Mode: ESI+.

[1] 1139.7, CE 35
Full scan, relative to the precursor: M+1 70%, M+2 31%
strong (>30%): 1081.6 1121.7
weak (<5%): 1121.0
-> Tentatively Aureobasidin A, CCC(C)C1NC(=O)C2CCCN2C(=O)C(Cc2ccccc2)N(C)C(=O)C(Cc2ccccc2)NC(=O)C(C(C)C)N(C)C(=O)C(C(C)CC)OC(=O)C(C(C)(C)O)N(C)C(=O)C(CC(C)C)NC(=O)C(C(C)C)N(C)C1=O or a related isomer (C60H92N8O11, [M+K]+). This ion alone may not settle the call. Estimated probability 0.64. RT = 47.0 min

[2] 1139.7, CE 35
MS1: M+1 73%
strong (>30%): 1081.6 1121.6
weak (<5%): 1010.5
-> Likely Aureobasidin A, CCC(C)C1NC(=O)C2CCCN2C(=O)C(Cc2ccccc2)N(C)C(=O)C(Cc2ccccc2)NC(=O)C(C(C)C)N(C)C(=O)C(C(C)CC)OC(=O)C(C(C)(C)O)N(C)C(=O)C(CC(C)C)NC(=O)C(C(C)C)N(C)C1=O or a close isomer (C60H92N8O11, [M+K]+). This ion alone may not settle the call. Estimated probability 0.79. RT = 46.7 min

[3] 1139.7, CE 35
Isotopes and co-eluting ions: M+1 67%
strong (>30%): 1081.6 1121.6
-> Likely Aureobasidin A, CCC(C)C1NC(=O)C2CCCN2C(=O)C(Cc2ccccc2)N(C)C(=O)C(Cc2ccccc2)NC(=O)C(C(C)C)N(C)C(=O)C(C(C)CC)OC(=O)C(C(C)(C)O)N(C)C(=O)C(CC(C)C)NC(=O)C(C(C)C)N(C)C1=O or a close isomer (C60H92N8O11, [M+K]+). This ion alone may not settle the call. Estimated probability 0.85. RT = 46.8 min

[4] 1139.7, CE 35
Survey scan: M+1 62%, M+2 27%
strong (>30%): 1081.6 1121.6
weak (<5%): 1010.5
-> Tentatively Aureobasidin A, CCC(C)C1NC(=O)C2CCCN2C(=O)C(Cc2ccccc2)N(C)C(=O)C(Cc2ccccc2)NC(=O)C(C(C)C)N(C)C(=O)C(C(C)CC)OC(=O)C(C(C)(C)O)N(C)C(=O)C(CC(C)C)NC(=O)C(C(C)C)N(C)C1=O or a related isomer (C60H92N8O11, [M+K]+). This ion alone may not settle the call. Estimated probability 0.65. RT = 47.0 min

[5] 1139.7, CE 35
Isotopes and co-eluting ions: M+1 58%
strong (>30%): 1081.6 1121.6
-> Tentatively Aureobasidin A, CCC(C)C1NC(=O)C2CCCN2C(=O)C(Cc2ccccc2)N(C)C(=O)C(Cc2ccccc2)NC(=O)C(C(C)C)N(C)C(=O)C(C(C)CC)OC(=O)C(C(C)(C)O)N(C)C(=O)C(CC(C)C)NC(=O)C(C(C)C)N(C)C1=O or a related isomer (C60H92N8O11, [M+K]+). This ion alone may not settle the call. Estimated probability 0.62. RT = 46.6 min

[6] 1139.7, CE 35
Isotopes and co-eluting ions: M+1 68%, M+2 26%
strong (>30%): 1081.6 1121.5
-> Tentatively Aureobasidin A, CCC(C)C1NC(=O)C2CCCN2C(=O)C(Cc2ccccc2)N(C)C(=O)C(Cc2ccccc2)NC(=O)C(C(C)C)N(C)C(=O)C(C(C)CC)OC(=O)C(C(C)(C)O)N(C)C(=O)C(CC(C)C)NC(=O)C(C(C)C)N(C)C1=O or a related isomer (C60H92N8O11, [M+K]+). This ion alone may not settle the call. Estimated probability 0.51. RT = 46.7 min

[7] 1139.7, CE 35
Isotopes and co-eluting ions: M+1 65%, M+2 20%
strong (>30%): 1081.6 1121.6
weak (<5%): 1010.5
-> Tentatively Aureobasidin A, CCC(C)C1NC(=O)C2CCCN2C(=O)C(Cc2ccccc2)N(C)C(=O)C(Cc2ccccc2)NC(=O)C(C(C)C)N(C)C(=O)C(C(C)CC)OC(=O)C(C(C)(C)O)N(C)C(=O)C(CC(C)C)NC(=O)C(C(C)C)N(C)C1=O or a related isomer (C60H92N8O11, [M+K]+). This ion alone may not settle the call. Estimated probability 0.59. RT = 46.6 min

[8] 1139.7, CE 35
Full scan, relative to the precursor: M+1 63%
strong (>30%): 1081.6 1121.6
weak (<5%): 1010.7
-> Likely Aureobasidin A, CCC(C)C1NC(=O)C2CCCN2C(=O)C(Cc2ccccc2)N(C)C(=O)C(Cc2ccccc2)NC(=O)C(C(C)C)N(C)C(=O)C(C(C)CC)OC(=O)C(C(C)(C)O)N(C)C(=O)C(CC(C)C)NC(=O)C(C(C)C)N(C)C1=O or a close isomer (C60H92N8O11, [M+K]+). This ion alone may not settle the call. Estimated probability 0.83. RT = 46.9 min

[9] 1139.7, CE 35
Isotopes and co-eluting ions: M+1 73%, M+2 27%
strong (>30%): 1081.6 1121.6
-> Tentatively Aureobasidin A, CCC(C)C1NC(=O)C2CCCN2C(=O)C(Cc2ccccc2)N(C)C(=O)C(Cc2ccccc2)NC(=O)C(C(C)C)N(C)C(=O)C(C(C)CC)OC(=O)C(C(C)(C)O)N(C)C(=O)C(CC(C)C)NC(=O)C(C(C)C)N(C)C1=O or a related isomer (C60H92N8O11, [M+K]+). This ion alone may not settle the call. Estimated probability 0.52. RT = 47.1 min

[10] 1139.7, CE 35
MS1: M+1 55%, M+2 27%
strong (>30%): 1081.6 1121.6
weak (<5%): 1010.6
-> The ion is C60H92KN8O11+. This ion alone may not settle the call. RT = 46.8 min

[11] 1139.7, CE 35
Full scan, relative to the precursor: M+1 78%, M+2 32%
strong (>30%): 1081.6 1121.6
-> Tentative composition C60H92KN8O11+. This ion alone may not settle the call. RT = 47.1 min

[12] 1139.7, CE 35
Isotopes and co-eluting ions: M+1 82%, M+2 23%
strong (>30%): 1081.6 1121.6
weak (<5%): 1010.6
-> Likely Aureobasidin A, CCC(C)C1NC(=O)C2CCCN2C(=O)C(Cc2ccccc2)N(C)C(=O)C(Cc2ccccc2)NC(=O)C(C(C)C)N(C)C(=O)C(C(C)CC)OC(=O)C(C(C)(C)O)N(C)C(=O)C(CC(C)C)NC(=O)C(C(C)C)N(C)C1=O or a close isomer (C60H92N8O11, [M+K]+). This ion alone may not settle the call. Estimated probability 0.80. RT = 46.9 min

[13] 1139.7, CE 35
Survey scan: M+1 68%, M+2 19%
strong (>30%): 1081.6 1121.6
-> Likely Aureobasidin A, CCC(C)C1NC(=O)C2CCCN2C(=O)C(Cc2ccccc2)N(C)C(=O)C(Cc2ccccc2)NC(=O)C(C(C)C)N(C)C(=O)C(C(C)CC)OC(=O)C(C(C)(C)O)N(C)C(=O)C(CC(C)C)NC(=O)C(C(C)C)N(C)C1=O or a close isomer (C60H92N8O11, [M+K]+). This ion alone may not settle the call. Estimated probability 0.76. RT = 46.7 min

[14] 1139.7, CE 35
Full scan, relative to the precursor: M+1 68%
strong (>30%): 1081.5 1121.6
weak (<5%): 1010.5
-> Tentative composition C60H92KN8O11+. This ion alone may not settle the call. RT = 46.8 min

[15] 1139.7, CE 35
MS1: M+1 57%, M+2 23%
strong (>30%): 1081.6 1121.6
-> Tentatively Aureobasidin A, CCC(C)C1NC(=O)C2CCCN2C(=O)C(Cc2ccccc2)N(C)C(=O)C(Cc2ccccc2)NC(=O)C(C(C)C)N(C)C(=O)C(C(C)CC)OC(=O)C(C(C)(C)O)N(C)C(=O)C(CC(C)C)NC(=O)C(C(C)C)N(C)C1=O or a related isomer (C60H92N8O11, [M+K]+). This ion alone may not settle the call. Estimated probability 0.51. RT = 47.0 min

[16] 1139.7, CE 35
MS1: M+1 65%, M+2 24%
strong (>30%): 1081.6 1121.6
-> Tentatively Aureobasidin A, CCC(C)C1NC(=O)C2CCCN2C(=O)C(Cc2ccccc2)N(C)C(=O)C(Cc2ccccc2)NC(=O)C(C(C)C)N(C)C(=O)C(C(C)CC)OC(=O)C(C(C)(C)O)N(C)C(=O)C(CC(C)C)NC(=O)C(C(C)C)N(C)C1=O or a related isomer (C60H92N8O11, [M+K]+). This ion alone may not settle the call. Estimated probability 0.51. RT = 47.0 min

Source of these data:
Organism listed for the study: Brassica oleracea var. capitata
Instrument: LTQ-FT (Thermo Fisher Scientific)
Run details: cultivar: T-767; tissue: leaf; organism: Brassica oleracea var. capitata
Data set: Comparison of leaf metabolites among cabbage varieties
